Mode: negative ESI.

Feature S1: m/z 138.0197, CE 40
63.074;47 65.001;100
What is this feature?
Ion formula probably C6H4NO3-. A better scan would help confirm this. Retention time: 1449 s.

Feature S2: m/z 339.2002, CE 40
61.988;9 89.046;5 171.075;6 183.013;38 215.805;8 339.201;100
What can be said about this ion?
Candidate ion formulas, none certain: C19H31O3S- (37% of fragment height). Retention time: 1445 s.

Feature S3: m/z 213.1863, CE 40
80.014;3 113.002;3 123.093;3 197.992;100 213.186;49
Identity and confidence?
Ion formula probably C13H25O2-. The spectrum may be mixed. Retention time: 1448 s.

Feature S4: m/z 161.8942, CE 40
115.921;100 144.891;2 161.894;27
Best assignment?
Likely inorganic or metal-containing ion. The spectrum may be mixed. Retention time: 1452 s.

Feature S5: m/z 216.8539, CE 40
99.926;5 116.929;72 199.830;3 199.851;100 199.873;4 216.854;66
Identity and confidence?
Likely inorganic or metal-containing ion. Retention time: 1452 s.

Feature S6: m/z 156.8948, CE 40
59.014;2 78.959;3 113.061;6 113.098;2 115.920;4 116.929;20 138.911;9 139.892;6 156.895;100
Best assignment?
Likely inorganic or metal-containing ion. The spectrum may be mixed. Retention time: 1447 s.

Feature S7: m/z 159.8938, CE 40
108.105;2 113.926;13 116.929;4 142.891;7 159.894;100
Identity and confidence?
Likely inorganic or metal-containing ion. Retention time: 1444 s.

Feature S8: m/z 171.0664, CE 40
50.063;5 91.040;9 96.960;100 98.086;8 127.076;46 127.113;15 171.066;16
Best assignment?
The ion is C8H11O4-. The spectrum may be mixed. Retention time: 1450 s.

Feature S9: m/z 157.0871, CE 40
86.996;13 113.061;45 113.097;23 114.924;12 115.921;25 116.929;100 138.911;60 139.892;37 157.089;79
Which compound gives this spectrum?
Ion C8H13O3-, likely [M-H]- of C8H14O3; structure open. The spectrum may be mixed. Retention time: 1451 s.

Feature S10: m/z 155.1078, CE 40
84.022;30 85.005;18 111.081;20(C7H11O- (C2H4O lost)) 115.921;21 155.108;100(C9H15O2- precursor)
Identity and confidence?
Tentatively the lipid FA 9:1 (C9H16O2, [M-H]-). The spectrum may be mixed. Retention time: 1441 s.

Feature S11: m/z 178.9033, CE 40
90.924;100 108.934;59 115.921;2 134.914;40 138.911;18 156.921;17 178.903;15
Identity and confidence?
Likely inorganic or metal-containing ion. Retention time: 1446 s.

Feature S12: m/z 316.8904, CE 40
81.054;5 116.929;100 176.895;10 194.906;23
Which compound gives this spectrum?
Likely inorganic or metal-containing ion. A better scan would help confirm this. Retention time: 1448 s.

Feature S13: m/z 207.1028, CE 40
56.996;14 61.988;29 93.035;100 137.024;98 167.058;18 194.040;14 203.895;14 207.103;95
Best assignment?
Candidate ion formulas, none certain: C12H15O3- (49% of fragment height). If C12H15O3-: main product ions: 137.024 C7H5O3-, 93.035 C6H5O-. Retention time: 1450 s.

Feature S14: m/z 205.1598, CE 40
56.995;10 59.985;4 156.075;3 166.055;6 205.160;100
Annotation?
The ion is C14H21O-. A better scan would help confirm this. Retention time: 1452 s.

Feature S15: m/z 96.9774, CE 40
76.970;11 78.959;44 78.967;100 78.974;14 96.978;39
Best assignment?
Likely inorganic or metal-containing ion. The spectrum may be mixed. Retention time: 1449 s.

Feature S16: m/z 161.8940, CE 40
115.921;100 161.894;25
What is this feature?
Likely inorganic or metal-containing ion. The spectrum may be mixed. Retention time: 1440 s.

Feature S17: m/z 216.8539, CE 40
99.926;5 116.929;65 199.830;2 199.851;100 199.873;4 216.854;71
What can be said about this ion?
Likely inorganic or metal-containing ion. Retention time: 1441 s.

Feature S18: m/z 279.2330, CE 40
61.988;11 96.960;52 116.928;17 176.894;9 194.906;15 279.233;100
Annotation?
Ion formula probably C18H31O2-. Retention time: 1443 s.

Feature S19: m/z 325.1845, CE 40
154.822;2 183.012;38(C8H7O3S-) 184.021;6(C8H8O3S-•) 197.028;7(C9H9O3S-) 212.109;2 325.185;100(C18H29O3S- precursor)
Identity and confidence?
[M-H]- of C18H30O3S; a weak lead is Dodecylbenzenesulfonic acid, CCCCCCCCCCCCc1ccc(S(=O)(=O)O)cc1 or something close to it. Retention time: 1448 s.
Structure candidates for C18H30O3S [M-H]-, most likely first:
  0.60 Dodecylbenzenesulfonic acid, CCCCCCCCCCCCc1ccc(S(=O)(=O)O)cc1
  0.09 4-dodecan-3-ylbenzenesulfonic acid, CCCCCCCCCC(CC)c1ccc(S(=O)(=O)O)cc1
  0.31 something else

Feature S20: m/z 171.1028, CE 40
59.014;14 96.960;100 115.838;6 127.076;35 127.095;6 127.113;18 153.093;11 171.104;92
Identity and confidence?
Ion formula probably C9H15O3-. The spectrum may be mixed. Retention time: 1447 s.

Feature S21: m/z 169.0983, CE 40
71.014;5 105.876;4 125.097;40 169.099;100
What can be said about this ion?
The ion is C8H13N2O2-. A better scan would help confirm this. Retention time: 1449 s.

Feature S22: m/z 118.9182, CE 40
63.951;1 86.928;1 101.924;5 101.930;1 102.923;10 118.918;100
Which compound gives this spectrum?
Likely inorganic or metal-containing ion. A better scan would help confirm this. Retention time: 1442 s.

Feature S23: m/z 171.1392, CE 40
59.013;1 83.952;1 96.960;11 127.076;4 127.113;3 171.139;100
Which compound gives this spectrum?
Ion C10H19O2-, likely [M-H]- of C10H20O2; structure open. Retention time: 1446 s.

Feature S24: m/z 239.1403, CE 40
61.988;4 85.066;15(C5H9O-) 116.929;14 126.092;60(C7H12NO-) 166.063;4 194.908;4 195.139;5 220.860;5 223.028;23 239.141;100(C12H19N2O3- precursor)
Which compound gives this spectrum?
Ion formula probably C12H19N2O3-. Retention time: 1442 s.

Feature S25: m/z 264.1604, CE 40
53.016;5 61.988;14 65.043;5 73.983;5 84.957;6 97.960;5 153.008;6 171.167;6 178.051;61(C9H8NO3- (C6H14 lost)) 264.160;100(C15H22NO3- precursor)
Identity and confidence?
Ion formula probably C15H22NO3-. A better scan would help confirm this. Retention time: 1452 s.

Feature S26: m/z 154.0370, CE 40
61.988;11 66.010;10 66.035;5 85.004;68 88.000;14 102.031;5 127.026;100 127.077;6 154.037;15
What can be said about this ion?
Neutral losses: HCN to 127.026. The spectrum may be mixed. Retention time: 1443 s.

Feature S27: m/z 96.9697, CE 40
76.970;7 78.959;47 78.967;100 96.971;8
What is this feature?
Likely inorganic or metal-containing ion. Retention time: 1442 s.

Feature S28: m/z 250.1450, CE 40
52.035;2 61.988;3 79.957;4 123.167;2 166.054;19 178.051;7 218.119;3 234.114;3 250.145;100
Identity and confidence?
Ion formula probably C14H20NO3-. Retention time: 1448 s.

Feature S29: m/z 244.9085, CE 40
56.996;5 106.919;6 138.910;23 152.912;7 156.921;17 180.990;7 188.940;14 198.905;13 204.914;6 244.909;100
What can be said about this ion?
Likely inorganic or metal-containing ion. The spectrum may be mixed. Retention time: 1451 s.

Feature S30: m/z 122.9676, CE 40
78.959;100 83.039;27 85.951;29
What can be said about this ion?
Ion formula probably C2H4O2PS-. Some main peaks are unassigned, so the spectrum may be mixed. The spectrum may be mixed. Retention time: 1444 s.

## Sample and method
Acquired on: Thermo Q Exactive HF-X Orbitrap
Preparation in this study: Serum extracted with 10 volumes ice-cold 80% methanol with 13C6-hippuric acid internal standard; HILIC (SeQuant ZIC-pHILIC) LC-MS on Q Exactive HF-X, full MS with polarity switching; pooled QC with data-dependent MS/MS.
Method: negative ion data-dependent MS/MS
Run type: pooled QC
Sample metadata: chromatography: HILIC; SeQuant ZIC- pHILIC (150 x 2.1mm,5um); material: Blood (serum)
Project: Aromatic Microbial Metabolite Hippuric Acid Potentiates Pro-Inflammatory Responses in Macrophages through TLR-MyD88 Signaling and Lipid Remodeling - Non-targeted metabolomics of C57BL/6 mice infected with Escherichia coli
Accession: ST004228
